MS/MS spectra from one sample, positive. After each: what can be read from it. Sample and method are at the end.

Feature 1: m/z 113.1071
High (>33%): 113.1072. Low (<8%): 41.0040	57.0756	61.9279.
Best ion formula, uncertain: C6H13N2+. RT 308 s. CE 50.

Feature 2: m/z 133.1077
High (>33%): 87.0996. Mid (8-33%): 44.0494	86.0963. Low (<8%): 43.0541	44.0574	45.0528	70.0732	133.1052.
Low-mass fragments fit 86.0963 C5H12N+, 44.0494 C2H6N+. No formula scored well. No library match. RT 312 s. CE 50.

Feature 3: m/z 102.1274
High (>33%): 102.1275 [C6H16N+ precursor]. Mid (8-33%): 74.0963 [C4H12N+ (C2H4 lost)]. Low (<8%): 46.0649 [C2H8N+ (C4H8 lost)]	58.0650 [C3H8N+ (C3H8 lost)].
[M+H]+ of C6H15N; a weak lead is Triethylamine, CCN(CC)CC or something close to it. Class: Organonitrogen compounds. Confidence 0.51. RT 313 s. CE 50.
Possible structures for C6H15N [M+H]+ (probability): Triethylamine, CCN(CC)CC: 0.48; other: 0.52

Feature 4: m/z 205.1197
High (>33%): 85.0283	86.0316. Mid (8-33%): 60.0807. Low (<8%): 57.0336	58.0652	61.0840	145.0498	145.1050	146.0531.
Low-mass fragments fit 85.0283 C4H5O2+, 60.0807 C3H10N+. No formula scored well. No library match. The spectrum may be mixed. RT 310 s. CE 50.

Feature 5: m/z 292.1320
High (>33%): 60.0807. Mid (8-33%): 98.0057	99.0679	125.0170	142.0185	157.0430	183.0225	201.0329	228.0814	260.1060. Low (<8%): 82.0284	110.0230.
Mass differences fit CH4O to 260.1060. Tentative formulas, best first: C11H22N3O4S+ (72% of fragment height); C19H18NO2+ (42% of fragment height). Top candidate: [M+H]+ of C11H21N3O4S. Under C11H22N3O4S+: fragments: 260.1060 C10H18N3O3S+, 157.0430 C6H9N2OS+, 125.0170 C5H5N2S+, 110.0230 C5H4NO2+, 98.0057 C4H4NS+, 82.0284 C4H4NO+, 60.0807 C3H10N+. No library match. RT 314 s. CE 50.

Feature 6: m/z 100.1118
High (>33%): 55.0541 [C4H7+ (C2H7N lost)]	100.1114 [C6H14N+ precursor]. Mid (8-33%): 47.0555.
Ion formula C6H14N+; adduct and structure open. A better scan would help confirm this. Confidence 0.98. RT 308 s. CE 50.

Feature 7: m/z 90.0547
High (>33%): 44.0494 [C2H6N+ (CH2O2 lost)]. Mid (8-33%): 44.9649	72.0809	90.0548 [C3H8NO2+ precursor].
C3H8NO2+; most likely C3H7NO2 as [M+H]+. No structure assigned. Confidence 0.79. RT 308 s. CE 50.
Possible structures for C3H7NO2 [M+H]+ (probability): Alanine, CC(N)C(=O)O: 0.14; Sarcosine, CNCC(=O)O: 0.03; other: 0.83

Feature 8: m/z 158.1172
High (>33%): 158.1175 [C8H16NO2+ precursor]. Mid (8-33%): 69.0005	69.0700 [C5H9+ (C3H7NO2 lost)].
Ion formula C8H16NO2+; adduct and structure open. A better scan would help confirm this. Confidence 0.97. RT 313 s. CE 50.

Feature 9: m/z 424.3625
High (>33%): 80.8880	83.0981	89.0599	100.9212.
[M+NH4]+ of C22H46O6; a weak lead is Laureth-5, CCCCCCCCCCCCOCCOCCOCCOCCOCCO or something close to it. Much of the strong signal is not assigned to this ion. RT 314 s. CE 50.

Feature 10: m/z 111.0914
High (>33%): 111.0915 [C6H11N2+ precursor]. Mid (8-33%): 70.0651 [C4H8N+ (C2H3N lost)]. Low (<8%): 42.0340 [C2H4N+ (C4H7N lost)].
Ion formula C6H11N2+; adduct and structure open. A better scan would help confirm this. Confidence 0.97. RT 310 s. CE 50.

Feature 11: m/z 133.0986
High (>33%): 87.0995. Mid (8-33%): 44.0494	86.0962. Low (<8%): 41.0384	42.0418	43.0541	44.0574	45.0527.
Low-mass fragments fit 86.0962 C5H12N+, 44.0494 C2H6N+. No formula scored well. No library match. The spectrum may be mixed. RT 311 s. CE 50.

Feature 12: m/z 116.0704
High (>33%): 70.0650 [C4H8N+ (CH2O2 lost)]. Mid (8-33%): 45.9552	47.0401	49.9468	85.8703	116.0707 [C5H10NO2+ precursor].
C5H10NO2+; most likely C5H9NO2 as [M+H]+. No structure assigned. Class: Carboxylic acids and derivatives. Confidence 0.85. RT 312 s. CE 50.
Possible structures for C5H9NO2 [M+H]+ (probability): Proline, O=C(O)C1CCCN1: 0.37; other: 0.63

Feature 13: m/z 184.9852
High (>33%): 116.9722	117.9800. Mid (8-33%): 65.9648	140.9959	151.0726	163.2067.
Likely inorganic or metal-containing ion. A better scan would help confirm this. Confidence 0.78. RT 308 s. CE 50.

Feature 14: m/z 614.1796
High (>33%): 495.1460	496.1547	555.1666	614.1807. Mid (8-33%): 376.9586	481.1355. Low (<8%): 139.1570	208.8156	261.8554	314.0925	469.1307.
Tentative formulas, best first: C29H32N3O10S+ (84% of fragment height). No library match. RT 314 s. CE 50.

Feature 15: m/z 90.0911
High (>33%): 44.0494 [C2H6N+ (C2H6O lost)]	72.0808 [C4H10N+ (H2O lost)]	90.0914 [C4H12NO+ precursor]. Mid (8-33%): 52.0785.
C4H12NO+; most likely C4H11NO as [M+H]+. No structure assigned. Confidence 0.83. The spectrum may be mixed. RT 314 s. CE 50.
Possible structures for C4H11NO [M+H]+ (probability): Dimethylethanolamine, CN(C)CCO: 0.41; 2-(ethylamino)ethanol, CCNCCO: 0.09; propan-2-yloxymethanamine, CC(C)OCN: 0.04; other: 0.46

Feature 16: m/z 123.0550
High (>33%): 123.0551 [C6H7N2O+ precursor]. Mid (8-33%): 76.0942	80.0493 [C5H6N+ (HNCO lost)]. Low (<8%): 59.9764	78.0339 [C5H4N+ (CH3NO lost)].
C6H7N2O+; most likely C6H6N2O as [M+H]+. No structure assigned. Confidence 0.88. RT 312 s. CE 50.
Possible structures for C6H6N2O [M+H]+ (probability): Nicotinamide, NC(=O)c1cccnc1: 0.37; Isonicotinamide, NC(=O)c1ccncc1: 0.07; 4H-pyrrolo[1,2-e][1,2,5]oxadiazine, C1=NOc2cccn2C1: 0.04; other: 0.52

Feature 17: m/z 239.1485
High (>33%): 89.0595 [C4H9O2+ (C6H14O4 lost)]. Mid (8-33%): 94.0808	95.8679	119.8856.
C10H23O6+; most likely C10H22O6 as [M+H]+. No structure assigned. Confidence 0.74. RT 311 s. CE 50.
Possible structures for C10H22O6 [M+H]+ (probability): pentaethylene glycol, OCCOCCOCCOCCOCCO: 0.48; other: 0.52

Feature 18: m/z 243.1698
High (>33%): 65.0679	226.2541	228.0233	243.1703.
Best ion formula, uncertain: C12H23N2O3+. A better scan would help confirm this. Much of the strong signal is not assigned to this ion. RT 313 s. CE 50.

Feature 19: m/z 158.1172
High (>33%): 158.1175 [C8H16NO2+ precursor]. Low (<8%): 58.0651 [C3H8N+ (C5H8O2 lost)]	69.0701 [C5H9+ (C3H7NO2 lost)]	142.9381.
C8H16NO2+; most likely C8H15NO2 as [M+H]+. No structure assigned. Confidence 0.78. RT 309 s. CE 50.

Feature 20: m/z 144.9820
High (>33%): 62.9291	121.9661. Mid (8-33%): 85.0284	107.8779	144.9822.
Likely inorganic or metal-containing ion. Confidence 0.65. RT 311 s. CE 50.

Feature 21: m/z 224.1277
High (>33%): 60.0807 [C3H10N+ protonated trimethylamine]	123.0441 [C7H7O2+ (C5H11NO lost)]	165.0545 [C9H9O3+ (C3H9N lost)]. Mid (8-33%): 73.0855	81.0140	147.0441 [C9H7O2+ (C3H11NO lost)]	199.9145	224.1291 [C12H18NO3+ precursor].
Likely tyrosine betaine, C[N+](C)(C)C(Cc1ccc(O)cc1)C(=O)O (C12H18NO3, [M]+). Class: Carboxylic acids and derivatives. Confidence 0.72. RT 309 s. CE 50.
Possible structures for C12H18NO3 [M]+ (probability): tyrosine betaine, C[N+](C)(C)C(Cc1ccc(O)cc1)C(=O)O: 0.72; other: 0.28

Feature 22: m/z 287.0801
High (>33%): 97.0048 [CH6O3P+ (C8H15O3P lost)]	177.0678 [C7H14O3P+ (C2H7O3P lost)]	180.0808. Mid (8-33%): 61.0238	99.0803 [C6H11O+ (C3H10O5P2 lost)].
Tentatively CCC1(COP(C)(=O)OC)COP(C)(=O)OC1 (C9H20O6P2, [M+H]+). A better scan would help confirm this. Confidence 0.66. RT 308 s. CE 50.
Possible structures for C9H20O6P2 [M+H]+ (probability): CCC1(COP(C)(=O)OC)COP(C)(=O)OC1: 0.66; other: 0.34

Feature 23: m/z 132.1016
High (>33%): 86.0963 [C5H12N+ (CH2O2 lost)]. Mid (8-33%): 44.0494 [C2H6N+ (C4H8O2 lost)]. Low (<8%): 41.0385	43.0541	132.1018 [C6H14NO2+ precursor].
Likely Leucine, CC(C)CC(N)C(=O)O or a close isomer (C6H13NO2, [M+H]+). Class: Carboxylic acids and derivatives. Confidence 0.82. RT 311 s. CE 50.
Possible structures for C6H13NO2 [M+H]+ (probability): Leucine, CC(C)CC(N)C(=O)O: 0.82; other: 0.18

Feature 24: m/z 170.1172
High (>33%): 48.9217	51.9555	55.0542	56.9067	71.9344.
Ion formula C9H16NO2+; adduct and structure open. Much of the strong signal is not assigned to this ion. RT 313 s. CE 50.

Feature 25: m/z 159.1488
High (>33%): 159.1489 [C8H19N2O+ precursor]. Mid (8-33%): 72.0807 [C4H10N+ (C4H9NO lost)]	84.0806 [C5H10N+ (C3H9NO lost)]	94.0161	106.9547.
C8H19N2O+; most likely C8H18N2O as [M+H]+. No structure assigned. Confidence 0.80. RT 314 s. CE 50.
Possible structures for C8H18N2O [M+H]+ (probability): 4-(4-aminobutylamino)butan-2-one, CC(=O)CCNCCCCN: 0.27; (2,4,6-trimethylmorpholin-3-yl)methanamine, CC1CN(C)C(CN)C(C)O1: 0.04; other: 0.69

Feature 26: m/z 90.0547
High (>33%): 44.0494 [C2H6N+ (CH2O2 lost)]	72.0809. Mid (8-33%): 90.0543 [C3H8NO2+ precursor].
Tentatively Alanine, CC(N)C(=O)O (C3H7NO2, [M+H]+). Class: Carboxylic acids and derivatives. Confidence 0.50. RT 312 s. CE 50.
Possible structures for C3H7NO2 [M+H]+ (probability): Alanine, CC(N)C(=O)O: 0.50; Sarcosine, CNCC(=O)O: 0.13; other: 0.37

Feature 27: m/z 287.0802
High (>33%): 51.9460	97.0047 [CH6O3P+ (C8H15O3P lost)]	177.0673 [C7H14O3P+ (C2H7O3P lost)]	180.0808. Mid (8-33%): 113.9557.
C9H21O6P2+; most likely C9H20O6P2 as [M+H]+. No structure assigned. A better scan would help confirm this. Confidence 0.77. RT 313 s. CE 50.
Possible structures for C9H20O6P2 [M+H]+ (probability): CCC1(COP(C)(=O)OC)COP(C)(=O)OC1: 0.38; other: 0.62

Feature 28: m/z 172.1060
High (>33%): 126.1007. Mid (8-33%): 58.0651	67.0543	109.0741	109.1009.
Mass differences fit CH2O2 to 126.1007. Low-mass fragments fit 58.0651 C3H8N+. No formula scored well. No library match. The spectrum may be mixed. RT 311 s. CE 50.

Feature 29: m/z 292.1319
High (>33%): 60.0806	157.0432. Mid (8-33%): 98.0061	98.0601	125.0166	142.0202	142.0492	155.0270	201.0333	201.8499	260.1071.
Mass differences fit CH4O to 260.1071. Low-mass fragments fit 98.0601 C5H8NO+, 60.0806 C3H10N+. Tentative formulas, best first: C11H22N3O4S+ (60% of fragment height). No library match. RT 310 s. CE 50.

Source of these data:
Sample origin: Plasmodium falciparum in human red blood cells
Mass spectrometer: Thermo Orbitrap Exploris 240
Health: infected
Material: red blood cells
Strain: PfD7-GFP
Time: 12 h
Dose: 41 µM
Sample: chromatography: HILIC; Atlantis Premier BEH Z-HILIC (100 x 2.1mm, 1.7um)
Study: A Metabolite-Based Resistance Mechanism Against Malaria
